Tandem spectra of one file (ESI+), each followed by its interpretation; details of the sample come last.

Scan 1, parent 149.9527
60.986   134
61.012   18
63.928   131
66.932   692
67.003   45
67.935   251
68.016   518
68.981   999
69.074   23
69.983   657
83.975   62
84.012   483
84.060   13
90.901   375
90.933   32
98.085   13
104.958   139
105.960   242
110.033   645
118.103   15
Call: Likely inorganic or metal-containing ion. Estimated probability 0.65. RT = 5.5 min

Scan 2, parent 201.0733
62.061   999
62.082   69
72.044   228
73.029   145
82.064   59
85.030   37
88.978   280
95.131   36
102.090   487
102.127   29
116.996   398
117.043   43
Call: No formula scored well. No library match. RT = 5.6 min

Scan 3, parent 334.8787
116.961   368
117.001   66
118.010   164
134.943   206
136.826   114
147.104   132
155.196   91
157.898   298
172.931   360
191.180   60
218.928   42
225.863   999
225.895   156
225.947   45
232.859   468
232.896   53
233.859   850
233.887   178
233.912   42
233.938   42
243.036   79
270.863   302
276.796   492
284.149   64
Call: Likely inorganic or metal-containing ion. Estimated probability 0.65. RT = 5.6 min

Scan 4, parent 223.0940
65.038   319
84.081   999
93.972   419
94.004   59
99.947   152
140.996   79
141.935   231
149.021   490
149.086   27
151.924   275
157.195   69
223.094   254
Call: No formula scored well. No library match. RT = 5.7 min

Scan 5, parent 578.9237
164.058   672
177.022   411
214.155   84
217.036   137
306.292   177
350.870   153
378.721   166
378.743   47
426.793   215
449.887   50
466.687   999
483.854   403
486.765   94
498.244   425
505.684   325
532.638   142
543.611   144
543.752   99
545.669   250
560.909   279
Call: Likely inorganic or metal-containing ion. Estimated probability 0.65. RT = 5.9 min

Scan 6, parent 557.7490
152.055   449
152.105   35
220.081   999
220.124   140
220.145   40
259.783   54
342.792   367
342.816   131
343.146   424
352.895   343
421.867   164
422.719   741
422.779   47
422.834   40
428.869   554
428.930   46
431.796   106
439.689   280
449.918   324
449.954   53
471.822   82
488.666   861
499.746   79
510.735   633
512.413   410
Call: Likely inorganic or metal-containing ion. Estimated probability 0.65. RT = 6.0 min

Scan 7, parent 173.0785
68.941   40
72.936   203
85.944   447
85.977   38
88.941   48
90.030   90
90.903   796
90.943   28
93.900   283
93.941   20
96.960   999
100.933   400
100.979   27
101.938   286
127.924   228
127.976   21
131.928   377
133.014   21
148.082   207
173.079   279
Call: Likely inorganic or metal-containing ion. This scan alone may not settle the call. Estimated probability 0.78. RT = 6.1 min

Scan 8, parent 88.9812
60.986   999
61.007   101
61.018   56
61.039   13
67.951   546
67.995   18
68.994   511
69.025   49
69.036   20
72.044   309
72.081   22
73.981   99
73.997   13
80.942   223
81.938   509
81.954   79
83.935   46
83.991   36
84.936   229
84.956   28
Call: Likely inorganic or metal-containing ion. Estimated probability 0.65. RT = 6.1 min

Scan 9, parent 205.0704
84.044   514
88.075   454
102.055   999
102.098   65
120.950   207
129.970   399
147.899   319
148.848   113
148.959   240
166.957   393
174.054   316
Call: No formula scored well. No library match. RT = 6.2 min

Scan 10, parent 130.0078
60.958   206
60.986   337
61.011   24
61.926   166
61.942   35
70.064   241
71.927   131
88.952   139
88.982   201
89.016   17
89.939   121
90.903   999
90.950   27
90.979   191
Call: Likely inorganic or metal-containing ion. Estimated probability 0.80. RT = 6.3 min

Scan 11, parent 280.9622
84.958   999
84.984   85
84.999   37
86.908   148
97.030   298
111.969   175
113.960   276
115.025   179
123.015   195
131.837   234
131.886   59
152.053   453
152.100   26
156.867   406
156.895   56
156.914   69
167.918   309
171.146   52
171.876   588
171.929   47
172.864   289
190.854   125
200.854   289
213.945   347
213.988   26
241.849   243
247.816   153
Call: Likely inorganic or metal-containing ion. Estimated probability 0.65. RT = 6.4 min

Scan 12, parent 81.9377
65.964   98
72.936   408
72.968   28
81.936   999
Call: Likely inorganic or metal-containing ion. Estimated probability 0.80. RT = 6.4 min

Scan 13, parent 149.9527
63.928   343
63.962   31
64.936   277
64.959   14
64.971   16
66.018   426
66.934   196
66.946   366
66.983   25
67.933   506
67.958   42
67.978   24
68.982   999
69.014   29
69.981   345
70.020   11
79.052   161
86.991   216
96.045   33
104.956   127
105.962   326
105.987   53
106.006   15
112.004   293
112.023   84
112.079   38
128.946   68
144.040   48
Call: Likely inorganic or metal-containing ion. Estimated probability 0.65. RT = 6.5 min

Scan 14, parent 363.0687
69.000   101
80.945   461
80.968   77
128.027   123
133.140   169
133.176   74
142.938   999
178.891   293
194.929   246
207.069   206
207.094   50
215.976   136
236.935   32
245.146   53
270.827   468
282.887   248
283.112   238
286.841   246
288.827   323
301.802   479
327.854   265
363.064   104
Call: Likely inorganic or metal-containing ion. Estimated probability 0.65. RT = 6.6 min

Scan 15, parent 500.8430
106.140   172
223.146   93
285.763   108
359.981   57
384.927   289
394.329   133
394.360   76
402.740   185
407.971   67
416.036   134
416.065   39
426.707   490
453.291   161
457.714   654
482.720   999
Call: Likely inorganic or metal-containing ion. Estimated probability 0.65. RT = 6.6 min

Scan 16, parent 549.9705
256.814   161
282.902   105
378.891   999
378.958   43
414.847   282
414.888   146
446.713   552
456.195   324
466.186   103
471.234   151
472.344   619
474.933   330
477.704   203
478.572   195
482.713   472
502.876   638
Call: Likely inorganic or metal-containing ion. Estimated probability 0.65. RT = 6.7 min

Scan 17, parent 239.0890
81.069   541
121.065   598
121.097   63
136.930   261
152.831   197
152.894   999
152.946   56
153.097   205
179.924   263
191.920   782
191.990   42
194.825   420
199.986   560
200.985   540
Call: No formula scored well. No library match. RT = 6.7 min

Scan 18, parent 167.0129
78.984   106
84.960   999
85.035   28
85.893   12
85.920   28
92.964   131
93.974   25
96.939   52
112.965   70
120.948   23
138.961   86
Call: Likely inorganic or metal-containing ion. Estimated probability 0.65. RT = 6.8 min

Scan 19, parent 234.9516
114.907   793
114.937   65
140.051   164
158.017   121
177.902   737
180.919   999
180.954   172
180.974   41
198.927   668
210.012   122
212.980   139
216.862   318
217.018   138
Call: Likely inorganic or metal-containing ion. Estimated probability 0.65. RT = 6.9 min

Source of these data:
Source: Homo sapiens
Mass spectrometer: 6540 Q-TOF LC/MS
Study design: Human MAIT cells from healthy donors were stimulated for 16 h with cytokines (IL-12/IL-18), anti-CD3/CD28 antibodies or both, and compared with unstimulated cells. The study asks how TCR-dependent and TCR-independent stimulation change the intracellular metabolome.
This injection: material: MAIT cells (CD161+ TCR Va7.2+), intracellular extract; treatment: IL-12/IL-18 cytokines; time: 16 h
Dataset: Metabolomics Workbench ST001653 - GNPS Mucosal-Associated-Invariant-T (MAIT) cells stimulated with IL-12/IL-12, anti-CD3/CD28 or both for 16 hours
